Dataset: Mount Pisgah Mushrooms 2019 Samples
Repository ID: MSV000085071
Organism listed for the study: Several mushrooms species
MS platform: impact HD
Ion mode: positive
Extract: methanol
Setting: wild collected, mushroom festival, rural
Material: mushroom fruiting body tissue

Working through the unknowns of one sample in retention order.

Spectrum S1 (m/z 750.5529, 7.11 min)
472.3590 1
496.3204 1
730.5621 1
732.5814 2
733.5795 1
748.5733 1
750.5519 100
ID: Ion formula C41H77NNaO9+; adduct and structure open. A better scan would help confirm this.

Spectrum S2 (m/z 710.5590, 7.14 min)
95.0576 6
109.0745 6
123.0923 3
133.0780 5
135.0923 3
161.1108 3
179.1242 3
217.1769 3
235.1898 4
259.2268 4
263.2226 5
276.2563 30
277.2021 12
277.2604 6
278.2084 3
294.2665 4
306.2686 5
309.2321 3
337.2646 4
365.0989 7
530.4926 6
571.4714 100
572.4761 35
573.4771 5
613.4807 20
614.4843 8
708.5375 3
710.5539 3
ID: Ion formula probably C41H76NO8+. A better scan would help confirm this. Much of the strong signal is not assigned to this ion.

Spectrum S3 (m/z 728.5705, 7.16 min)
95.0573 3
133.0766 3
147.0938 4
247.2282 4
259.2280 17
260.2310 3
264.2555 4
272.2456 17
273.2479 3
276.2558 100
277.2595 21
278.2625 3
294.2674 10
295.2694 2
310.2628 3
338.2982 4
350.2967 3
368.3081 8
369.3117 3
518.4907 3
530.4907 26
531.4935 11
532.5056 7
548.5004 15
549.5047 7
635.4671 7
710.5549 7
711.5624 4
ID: Ion formula probably C41H78NO9+. A better scan would help confirm this.

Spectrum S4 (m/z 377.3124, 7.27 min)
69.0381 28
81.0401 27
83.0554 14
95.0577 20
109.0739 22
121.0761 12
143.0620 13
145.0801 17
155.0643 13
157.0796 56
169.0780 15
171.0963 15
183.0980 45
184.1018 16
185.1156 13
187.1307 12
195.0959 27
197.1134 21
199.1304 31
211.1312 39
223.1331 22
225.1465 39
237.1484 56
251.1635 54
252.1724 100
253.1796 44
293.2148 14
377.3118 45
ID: Small ions: 121.0761 C7H9N2+. No formula scored well. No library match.

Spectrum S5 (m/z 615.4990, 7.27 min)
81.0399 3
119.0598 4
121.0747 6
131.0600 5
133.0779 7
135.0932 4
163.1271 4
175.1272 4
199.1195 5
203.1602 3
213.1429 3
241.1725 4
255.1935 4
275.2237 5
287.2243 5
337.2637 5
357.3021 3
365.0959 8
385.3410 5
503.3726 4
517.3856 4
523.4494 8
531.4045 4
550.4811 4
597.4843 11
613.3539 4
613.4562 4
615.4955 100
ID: Small ions: 131.0600 C8H7N2+, 119.0598 C7H7N2+. No formula scored well. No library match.

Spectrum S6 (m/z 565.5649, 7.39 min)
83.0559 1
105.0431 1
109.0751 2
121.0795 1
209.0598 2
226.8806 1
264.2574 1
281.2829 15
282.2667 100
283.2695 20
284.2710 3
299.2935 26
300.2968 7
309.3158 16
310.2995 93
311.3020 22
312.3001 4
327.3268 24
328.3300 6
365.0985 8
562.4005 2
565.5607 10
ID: Ranked ion formulas (unconfirmed): C36H73N2O2+, score 0.11. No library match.

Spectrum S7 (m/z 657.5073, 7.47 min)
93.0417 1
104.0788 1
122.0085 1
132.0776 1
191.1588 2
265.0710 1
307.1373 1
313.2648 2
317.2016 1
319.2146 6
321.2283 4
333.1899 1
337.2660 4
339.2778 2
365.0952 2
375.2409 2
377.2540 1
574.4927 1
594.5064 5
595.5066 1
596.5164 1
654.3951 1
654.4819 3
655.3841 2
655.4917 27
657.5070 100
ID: Ranked ion formulas (unconfirmed): C36H69N2O8+, score 0.23. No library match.

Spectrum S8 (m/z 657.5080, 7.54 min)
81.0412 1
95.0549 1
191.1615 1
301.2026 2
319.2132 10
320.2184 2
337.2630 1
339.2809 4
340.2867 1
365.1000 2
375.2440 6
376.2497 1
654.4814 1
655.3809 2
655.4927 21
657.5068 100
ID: Ion formula probably C39H70NaO6+. The call may need more than this one scan.

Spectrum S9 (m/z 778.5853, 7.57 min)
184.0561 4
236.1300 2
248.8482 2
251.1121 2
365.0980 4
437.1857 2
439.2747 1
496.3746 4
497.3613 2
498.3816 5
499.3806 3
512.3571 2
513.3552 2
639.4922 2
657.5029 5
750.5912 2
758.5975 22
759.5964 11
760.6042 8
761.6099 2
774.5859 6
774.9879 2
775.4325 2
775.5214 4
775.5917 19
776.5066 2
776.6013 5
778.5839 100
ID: Ion formula probably C43H81NNaO9+. This ion alone may not settle the call.

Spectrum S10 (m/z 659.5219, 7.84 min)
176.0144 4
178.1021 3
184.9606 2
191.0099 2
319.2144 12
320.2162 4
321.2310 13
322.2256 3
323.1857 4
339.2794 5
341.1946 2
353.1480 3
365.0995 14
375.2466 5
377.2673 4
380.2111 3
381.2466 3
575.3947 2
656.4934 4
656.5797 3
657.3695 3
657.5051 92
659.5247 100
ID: Ion formula C39H72NaO6+; adduct and structure open. A better scan would help confirm this.

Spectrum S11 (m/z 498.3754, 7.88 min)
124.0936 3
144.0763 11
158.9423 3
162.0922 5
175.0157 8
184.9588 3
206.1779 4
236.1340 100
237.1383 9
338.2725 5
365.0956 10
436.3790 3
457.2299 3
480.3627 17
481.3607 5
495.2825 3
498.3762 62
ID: Mass differences fit H2O to 480.3627. Small ions: 144.0763 C5H10N3O2+. No formula scored well. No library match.

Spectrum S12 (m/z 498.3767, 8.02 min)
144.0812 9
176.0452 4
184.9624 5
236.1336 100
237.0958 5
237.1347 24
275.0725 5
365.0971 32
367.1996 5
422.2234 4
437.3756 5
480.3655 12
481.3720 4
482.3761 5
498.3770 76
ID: Mass differences fit H2O to 480.3655. Small ions: 144.0812 C10H10N+. No formula scored well. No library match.

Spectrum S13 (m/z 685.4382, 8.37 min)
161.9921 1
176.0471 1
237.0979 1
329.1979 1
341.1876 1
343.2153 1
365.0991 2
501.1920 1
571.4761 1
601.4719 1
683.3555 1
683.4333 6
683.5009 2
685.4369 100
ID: Ion formula probably C42H63NaO4P+. This ion alone may not settle the call.

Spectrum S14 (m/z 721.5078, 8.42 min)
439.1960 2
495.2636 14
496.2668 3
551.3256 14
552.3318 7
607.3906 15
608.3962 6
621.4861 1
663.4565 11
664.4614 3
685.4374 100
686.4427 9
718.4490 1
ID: Ion formula probably C44H70N2O4P+. This ion alone may not settle the call. Much of the strong signal is not assigned to this ion.

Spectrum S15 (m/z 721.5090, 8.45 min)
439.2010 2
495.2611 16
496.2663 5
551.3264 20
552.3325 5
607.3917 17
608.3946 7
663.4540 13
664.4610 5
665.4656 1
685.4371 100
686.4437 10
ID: Ion formula probably C44H70N2O4P+. This ion alone may not settle the call. Much of the strong signal is not assigned to this ion.

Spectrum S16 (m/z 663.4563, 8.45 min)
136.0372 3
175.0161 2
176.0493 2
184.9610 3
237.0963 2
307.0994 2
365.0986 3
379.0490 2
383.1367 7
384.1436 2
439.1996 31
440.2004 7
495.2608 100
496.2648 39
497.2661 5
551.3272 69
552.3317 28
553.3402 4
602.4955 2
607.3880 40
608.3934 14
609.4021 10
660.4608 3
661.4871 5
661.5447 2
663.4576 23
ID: Ion formula probably C42H64O4P+. This ion alone may not settle the call.

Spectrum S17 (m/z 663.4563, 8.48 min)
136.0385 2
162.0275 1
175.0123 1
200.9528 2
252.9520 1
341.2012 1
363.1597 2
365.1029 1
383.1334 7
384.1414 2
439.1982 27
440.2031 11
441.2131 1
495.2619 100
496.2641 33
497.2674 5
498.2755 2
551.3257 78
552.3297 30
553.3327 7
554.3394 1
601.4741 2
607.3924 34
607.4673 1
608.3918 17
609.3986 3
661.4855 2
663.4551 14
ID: Ion formula probably C42H64O4P+. This ion alone may not settle the call.

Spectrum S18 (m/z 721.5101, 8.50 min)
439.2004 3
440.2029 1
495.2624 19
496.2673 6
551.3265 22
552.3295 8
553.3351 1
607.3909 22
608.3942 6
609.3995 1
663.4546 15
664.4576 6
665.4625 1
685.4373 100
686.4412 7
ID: Ion formula probably C44H70N2O4P+. This ion alone may not settle the call. Much of the strong signal is not assigned to this ion.

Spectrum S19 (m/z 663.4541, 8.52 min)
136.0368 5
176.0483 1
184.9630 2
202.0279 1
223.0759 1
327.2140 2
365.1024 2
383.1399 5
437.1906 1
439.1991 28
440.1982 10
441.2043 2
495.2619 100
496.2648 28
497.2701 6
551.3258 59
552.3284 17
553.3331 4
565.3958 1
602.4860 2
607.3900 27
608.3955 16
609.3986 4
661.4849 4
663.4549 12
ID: Ion formula probably C42H64O4P+. This ion alone may not settle the call.
